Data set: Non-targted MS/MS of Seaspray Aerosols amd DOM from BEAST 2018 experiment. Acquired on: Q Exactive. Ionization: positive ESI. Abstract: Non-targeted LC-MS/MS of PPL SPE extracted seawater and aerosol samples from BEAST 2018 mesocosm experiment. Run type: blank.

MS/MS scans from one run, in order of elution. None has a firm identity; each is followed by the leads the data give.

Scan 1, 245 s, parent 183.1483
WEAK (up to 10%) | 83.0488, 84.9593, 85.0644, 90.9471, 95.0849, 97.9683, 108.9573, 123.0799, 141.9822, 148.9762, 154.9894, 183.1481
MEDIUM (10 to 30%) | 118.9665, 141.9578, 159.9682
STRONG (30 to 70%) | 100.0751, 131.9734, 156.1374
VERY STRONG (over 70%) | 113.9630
Best ion formula, uncertain: C10H19N2O+. The call may need more than this one scan. Some main peaks are unassigned, so the spectrum may be mixed.

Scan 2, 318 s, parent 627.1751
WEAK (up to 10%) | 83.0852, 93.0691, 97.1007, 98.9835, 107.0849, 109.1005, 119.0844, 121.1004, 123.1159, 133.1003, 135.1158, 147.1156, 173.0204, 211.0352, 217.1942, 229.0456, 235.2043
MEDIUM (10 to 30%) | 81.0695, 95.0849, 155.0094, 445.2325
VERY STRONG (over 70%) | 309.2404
No confident match or formula.

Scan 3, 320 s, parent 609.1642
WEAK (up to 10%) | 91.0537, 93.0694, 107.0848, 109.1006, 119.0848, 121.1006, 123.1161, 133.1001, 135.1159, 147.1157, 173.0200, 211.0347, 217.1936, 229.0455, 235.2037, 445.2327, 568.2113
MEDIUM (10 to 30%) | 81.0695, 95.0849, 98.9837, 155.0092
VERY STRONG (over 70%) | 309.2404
Unassigned.

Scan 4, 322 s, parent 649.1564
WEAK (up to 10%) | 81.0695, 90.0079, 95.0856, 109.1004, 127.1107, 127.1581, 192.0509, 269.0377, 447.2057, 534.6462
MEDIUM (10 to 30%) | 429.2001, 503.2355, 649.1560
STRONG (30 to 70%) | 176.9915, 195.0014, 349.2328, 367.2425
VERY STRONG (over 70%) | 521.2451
Unassigned.

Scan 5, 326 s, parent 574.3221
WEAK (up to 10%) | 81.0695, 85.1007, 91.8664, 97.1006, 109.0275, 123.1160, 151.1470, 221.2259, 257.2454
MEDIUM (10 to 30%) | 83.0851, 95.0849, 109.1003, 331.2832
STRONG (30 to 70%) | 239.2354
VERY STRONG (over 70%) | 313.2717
A weak lead: SQMG 16:0, C25H48O11S, [M+NH4]+. Confidence 0.59.
Fragment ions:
81.0695 C6H9+
83.0851 C6H11+
85.1007 C6H13+
95.0849 C7H11+
97.1006 C7H13+
109.1003 C8H13+
239.2354 C16H31O+
257.2454 C16H33O2+
313.2717 C19H37O3+
331.2832 C19H39O4+

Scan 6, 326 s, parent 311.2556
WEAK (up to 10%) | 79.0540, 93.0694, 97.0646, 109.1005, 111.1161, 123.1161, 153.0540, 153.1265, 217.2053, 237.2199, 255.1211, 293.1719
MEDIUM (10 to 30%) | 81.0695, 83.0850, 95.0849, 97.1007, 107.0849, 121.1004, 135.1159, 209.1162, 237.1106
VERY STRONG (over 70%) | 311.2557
The ion is C19H35O3+. Confidence 0.99.
Fragment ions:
79.0540 C6H7+
81.0695 C6H9+
83.0850 C6H11+
93.0694 C7H9+
95.0849 C7H11+
97.0646 C6H9O+
97.1007 C7H13+
107.0849 C8H11+
109.1005 C8H13+
111.1161 C8H15+
121.1004 C9H13+
123.1161 C9H15+
135.1159 C10H15+
153.1265 C10H17O+
237.2199 C16H29O+ loss of C3H6O2
311.2557 C19H35O3+ (precursor)

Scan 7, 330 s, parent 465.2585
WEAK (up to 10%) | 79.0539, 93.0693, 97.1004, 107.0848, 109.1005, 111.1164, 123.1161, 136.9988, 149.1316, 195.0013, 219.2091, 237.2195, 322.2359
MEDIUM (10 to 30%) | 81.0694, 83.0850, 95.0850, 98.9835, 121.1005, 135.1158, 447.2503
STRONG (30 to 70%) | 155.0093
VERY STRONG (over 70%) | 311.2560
Best ion formula, uncertain: C22H42O8P+. Likely class: Glycerophospholipids. Confidence 0.81.
Fragment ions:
81.0694 C6H9+
83.0850 C6H11+
93.0693 C7H9+
95.0850 C7H11+
97.1004 C7H13+
98.9835 H4O4P+
109.1005 C8H13+
121.1005 C9H13+
135.1158 C10H15+
136.9988 C3H6O4P+
155.0093 C3H8O5P+
237.2195 C16H29O+
311.2560 C19H35O3+

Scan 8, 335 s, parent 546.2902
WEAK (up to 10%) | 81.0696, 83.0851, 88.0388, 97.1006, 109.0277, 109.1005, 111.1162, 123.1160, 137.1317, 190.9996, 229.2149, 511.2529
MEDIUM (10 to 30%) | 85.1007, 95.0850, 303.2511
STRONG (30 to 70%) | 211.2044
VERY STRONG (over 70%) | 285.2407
A weak lead: SQMG 14:0, C23H44O11S, [M+NH4]+. Confidence 0.67.
Fragment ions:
81.0696 C6H9+
83.0851 C6H11+
85.1007 C6H13+
95.0850 C7H11+
97.1006 C7H13+
109.1005 C8H13+
111.1162 C8H15+
123.1160 C9H15+
211.2044 C14H27O+
229.2149 C14H29O2+
285.2407 C17H33O3+
303.2511 C17H35O4+

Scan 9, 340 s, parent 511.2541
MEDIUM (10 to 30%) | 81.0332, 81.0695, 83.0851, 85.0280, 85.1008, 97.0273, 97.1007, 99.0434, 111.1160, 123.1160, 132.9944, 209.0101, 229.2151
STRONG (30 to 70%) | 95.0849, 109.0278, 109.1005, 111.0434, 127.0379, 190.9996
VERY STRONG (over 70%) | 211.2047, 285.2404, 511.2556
A weak lead: SQMG 14:0, C23H44O11S, [M+H-H2O]+. Confidence 0.50.
Fragment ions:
81.0332 C5H5O+
81.0695 C6H9+
83.0851 C6H11+
85.0280 C4H5O2+
85.1008 C6H13+
95.0849 C7H11+
97.0273 C5H5O2+
97.1007 C7H13+
99.0434 C5H7O2+
109.0278 C6H5O2+
109.1005 C8H13+
111.0434 C6H7O2+
111.1160 C8H15+
123.1160 C9H15+
127.0379 C6H7O3+
132.9944 C4H5O3S+
190.9996 C6H7O5S+
209.0101 C6H9O6S+
211.2047 C14H27O+
229.2151 C14H29O2+
285.2404 C17H33O3+
511.2556 C23H43O10S+ (precursor)

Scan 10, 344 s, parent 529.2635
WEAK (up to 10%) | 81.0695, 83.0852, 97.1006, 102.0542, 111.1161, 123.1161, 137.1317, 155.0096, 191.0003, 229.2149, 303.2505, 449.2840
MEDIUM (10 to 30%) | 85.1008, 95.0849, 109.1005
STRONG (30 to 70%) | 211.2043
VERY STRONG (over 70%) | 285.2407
Probably SQMG 14:0, C23H44O11S, as [M+H]+. Confidence 0.83.
Fragment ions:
81.0695 C6H9+
83.0852 C6H11+
85.1008 C6H13+
95.0849 C7H11+
97.1006 C7H13+
109.1005 C8H13+
111.1161 C8H15+
123.1161 C9H15+
137.1317 C10H17+
211.2043 C14H27O+
229.2149 C14H29O2+
285.2407 C17H33O3+

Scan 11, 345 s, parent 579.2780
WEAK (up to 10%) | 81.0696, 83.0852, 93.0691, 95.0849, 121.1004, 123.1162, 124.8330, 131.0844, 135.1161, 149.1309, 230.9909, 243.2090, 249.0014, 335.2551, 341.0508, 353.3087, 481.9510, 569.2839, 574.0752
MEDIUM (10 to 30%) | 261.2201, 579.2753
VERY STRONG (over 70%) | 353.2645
Tentative formulas, best first: C30H43O11+, score 0.26.

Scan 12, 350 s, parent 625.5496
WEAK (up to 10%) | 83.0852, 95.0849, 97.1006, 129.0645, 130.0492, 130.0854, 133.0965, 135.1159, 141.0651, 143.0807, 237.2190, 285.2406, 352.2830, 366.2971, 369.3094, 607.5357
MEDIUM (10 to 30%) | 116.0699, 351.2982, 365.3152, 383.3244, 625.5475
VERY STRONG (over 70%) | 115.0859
Ion C37H73N2O5+, likely [M+H]+ of C37H72N2O5; structure open. Likely class: Carboxylic acids and derivatives. Confidence 0.97.
Chance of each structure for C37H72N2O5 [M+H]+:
Ornithine-containing lipid, CC(C)CCCCCCCCCCCC(=O)OC(CCCCCCCCCCCC(C)C)CC(=O)NC(CCCN)C(=O)O 0.14
CCCCCCCCCCCCCCCC(=O)OC(CCCCCCCC)CCCCCCC(=O)NC(CCCN)C(=O)O 0.04
none of these 0.82
Fragment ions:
115.0859 C5H11N2O+
116.0699 C5H10NO2+
130.0492 C5H8NO3+
237.2190 C16H29O+
351.2982 C21H39N2O2+
352.2830 C21H38NO3+
365.3152 C22H41N2O2+
366.2971 C22H40NO3+
369.3094 C21H41N2O3+
383.3244 C22H43N2O3+
625.5475 C37H73N2O5+ (precursor)

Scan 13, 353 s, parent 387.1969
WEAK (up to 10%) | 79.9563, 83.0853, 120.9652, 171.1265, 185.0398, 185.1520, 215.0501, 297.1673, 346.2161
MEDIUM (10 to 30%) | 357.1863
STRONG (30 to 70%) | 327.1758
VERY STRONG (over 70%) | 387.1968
Best ion formula, uncertain: C17H32NaO8+. Confidence 0.70.
Fragment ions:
83.0853 C6H11+
185.0398 C6H10NaO5+
185.1520 C11H21O2+
215.0501 C7H12NaO6+
297.1673 C16H25O5+ loss of CH7NaO3
327.1758 C15H28NaO6+ loss of C2H4O2
357.1863 C16H30NaO7+ loss of CH2O
387.1968 C17H32NaO8+ (precursor)

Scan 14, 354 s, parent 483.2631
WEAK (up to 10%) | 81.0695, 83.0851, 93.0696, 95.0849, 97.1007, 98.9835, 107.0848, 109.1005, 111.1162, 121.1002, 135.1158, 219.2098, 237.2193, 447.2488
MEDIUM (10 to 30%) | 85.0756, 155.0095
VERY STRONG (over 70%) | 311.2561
Unknown.

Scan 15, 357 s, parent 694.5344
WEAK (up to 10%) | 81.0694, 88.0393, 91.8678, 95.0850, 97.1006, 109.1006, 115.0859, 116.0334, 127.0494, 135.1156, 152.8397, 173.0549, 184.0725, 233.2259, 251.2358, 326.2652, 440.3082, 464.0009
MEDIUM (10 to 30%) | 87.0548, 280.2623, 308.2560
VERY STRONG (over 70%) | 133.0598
No confident match or formula.

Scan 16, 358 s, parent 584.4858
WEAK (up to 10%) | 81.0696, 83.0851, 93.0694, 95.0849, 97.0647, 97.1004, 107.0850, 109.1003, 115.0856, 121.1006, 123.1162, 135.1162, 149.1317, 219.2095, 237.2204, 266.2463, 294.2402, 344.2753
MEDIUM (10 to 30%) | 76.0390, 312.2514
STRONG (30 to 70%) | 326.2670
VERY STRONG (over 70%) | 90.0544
Best ion formula, uncertain: C34H66NO6+. Likely class: Carboxylic acids and derivatives. Confidence 0.87.
Fragment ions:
76.0390 C2H6NO2+
81.0696 C6H9+
83.0851 C6H11+
90.0544 C3H8NO2+
95.0849 C7H11+
97.1004 C7H13+
121.1006 C9H13+
135.1162 C10H15+
219.2095 C16H27+
237.2204 C16H29O+
266.2463 C17H32NO+
312.2514 C18H34NO3+
326.2670 C19H36NO3+

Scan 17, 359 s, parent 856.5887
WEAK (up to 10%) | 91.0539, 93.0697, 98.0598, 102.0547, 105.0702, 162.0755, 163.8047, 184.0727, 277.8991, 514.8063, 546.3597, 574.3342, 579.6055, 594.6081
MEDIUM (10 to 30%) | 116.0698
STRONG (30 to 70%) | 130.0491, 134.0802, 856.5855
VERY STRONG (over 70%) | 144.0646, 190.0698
Not annotated.

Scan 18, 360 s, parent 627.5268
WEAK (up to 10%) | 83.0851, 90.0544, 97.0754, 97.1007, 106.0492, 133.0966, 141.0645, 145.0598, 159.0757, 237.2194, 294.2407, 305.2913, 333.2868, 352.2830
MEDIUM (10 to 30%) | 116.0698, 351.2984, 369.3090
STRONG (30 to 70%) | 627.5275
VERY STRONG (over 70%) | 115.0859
Ion C36H71N2O6+, likely [M+H]+ of C36H70N2O6; structure open. Likely class: Carboxylic acids and derivatives. Confidence 0.89.
Fragment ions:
115.0859 C5H11N2O+
116.0698 C5H10NO2+
145.0598 C5H9N2O3+
237.2194 C16H29O+
333.2868 C21H37N2O+
351.2984 C21H39N2O2+
352.2830 C21H38NO3+
369.3090 C21H41N2O3+
627.5275 C36H71N2O6+ (precursor)

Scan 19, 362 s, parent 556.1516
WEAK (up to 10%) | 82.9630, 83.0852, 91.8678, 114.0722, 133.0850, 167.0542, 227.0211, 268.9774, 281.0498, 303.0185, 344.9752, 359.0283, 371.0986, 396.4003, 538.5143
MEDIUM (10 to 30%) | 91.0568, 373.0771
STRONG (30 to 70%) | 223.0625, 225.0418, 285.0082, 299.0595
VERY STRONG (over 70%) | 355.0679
Reads as siloxane background ion. Confidence 0.95.

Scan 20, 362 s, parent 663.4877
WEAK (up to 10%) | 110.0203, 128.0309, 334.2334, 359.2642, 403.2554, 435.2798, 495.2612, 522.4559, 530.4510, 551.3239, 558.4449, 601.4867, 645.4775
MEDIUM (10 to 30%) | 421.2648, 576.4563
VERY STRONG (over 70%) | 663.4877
Tentatively Topostin D (D640), CCCCCCCCCCCCCC(CC(=O)NCC(=O)NC(CO)C(=O)O)OC(=O)CCCCCCCCCCCC(C)C or a related isomer (C36H68N2O7, [M+Na]+). Likely class: Carboxylic acids and derivatives. Confidence 0.52.
Chance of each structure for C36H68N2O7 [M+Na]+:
CC(C)CCCCCCCCCCCC(=O)OC(CCCCCCCCCCC(C)C)CC(=O)NCC(=O)NC(CO)C(=O)O 0.30
Topostin D (D640), CCCCCCCCCCCCCC(CC(=O)NCC(=O)NC(CO)C(=O)O)OC(=O)CCCCCCCCCCCC(C)C 0.11
NAGlySer 15:0/16:0, CCCCCCCCCCCCCCC(=O)OC(CCCCCCCC)CCCCCCC(=O)NCC(=O)NC(CO)C(=O)O 0.04
CC(C)CCCCCCCCCCCC(CC(=O)NCC(=O)NC(CO)C(=O)O)OC(=O)CCCCCCCCCCC(C)C (in silico) 0.03
none of these 0.52
Fragment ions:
110.0203 C3H5NNaO2+
128.0309 C3H7NNaO3+
334.2334 C18H33NNaO3+
403.2554 C21H36N2NaO4+
421.2648 C21H38N2NaO5+
435.2798 C22H40N2NaO5+
601.4867 C35H66N2NaO4+ loss of CH2O3
645.4775 C36H66N2NaO6+ loss of H2O
663.4877 C36H68N2NaO7+ (precursor)

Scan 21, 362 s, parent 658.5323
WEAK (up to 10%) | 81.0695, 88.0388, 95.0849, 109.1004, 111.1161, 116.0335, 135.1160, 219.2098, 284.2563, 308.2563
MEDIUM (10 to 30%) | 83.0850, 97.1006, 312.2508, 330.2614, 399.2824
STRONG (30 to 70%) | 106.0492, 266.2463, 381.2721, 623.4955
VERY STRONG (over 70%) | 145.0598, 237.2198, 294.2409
Tentatively CCCCCCCCCCCCCCCCCCC(=O)OC(CCCCC)CCCCCC(=O)NCC(=O)NC(CO)C(=O)O or a related isomer (C36H68N2O7, [M+NH4]+). Likely class: Carboxylic acids and derivatives. Confidence 0.52.
Fragment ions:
81.0695 C6H9+
83.0850 C6H11+
88.0388 C3H6NO2+
95.0849 C7H11+
97.1006 C7H13+
106.0492 C3H8NO3+
109.1004 C8H13+
111.1161 C8H15+
116.0335 C4H6NO3+
135.1160 C10H15+
145.0598 C5H9N2O3+
219.2098 C16H27+
237.2198 C16H29O+
266.2463 C17H32NO+
284.2563 C17H34NO2+
294.2409 C18H32NO2+
308.2563 C19H34NO2+
312.2508 C18H34NO3+
330.2614 C18H36NO4+
399.2824 C21H39N2O5+
623.4955 C36H67N2O6+ loss of H2O + NH3

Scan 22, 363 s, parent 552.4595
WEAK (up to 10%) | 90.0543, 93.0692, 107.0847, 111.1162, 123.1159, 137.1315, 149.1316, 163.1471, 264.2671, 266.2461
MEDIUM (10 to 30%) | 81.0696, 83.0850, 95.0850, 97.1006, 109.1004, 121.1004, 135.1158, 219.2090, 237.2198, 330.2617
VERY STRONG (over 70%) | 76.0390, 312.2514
Tentatively CC(C)CCCCCCCC=CCCC(=O)OC(CCCCCCCCCCC(C)C)CC(=O)NCC(=O)O or a related isomer (C33H61NO5, [M+H]+). Likely class: Carboxylic acids and derivatives. Confidence 0.51.
Chance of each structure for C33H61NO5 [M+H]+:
CC(C)CCCCCCCC=CCCC(=O)OC(CCCCCCCCCCC(C)C)CC(=O)NCC(=O)O 0.21
2-[8-[(Z)-pentadec-9-enoyl]oxyhexadecanoylamino]acetic acid, CCCCCC=CCCCCCCCC(=O)OC(CCCCCCCC)CCCCCCC(=O)NCC(=O)O 0.07
none of these 0.72
Fragment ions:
76.0390 C2H6NO2+
81.0696 C6H9+
83.0850 C6H11+
90.0543 C3H8NO2+
93.0692 C7H9+
95.0850 C7H11+
97.1006 C7H13+
107.0847 C8H11+
109.1004 C8H13+
111.1162 C8H15+
121.1004 C9H13+
123.1159 C9H15+
135.1158 C10H15+
137.1315 C10H17+
149.1316 C11H17+
163.1471 C12H19+
219.2090 C16H27+
237.2198 C16H29O+
312.2514 C18H34NO3+
330.2617 C18H36NO4+
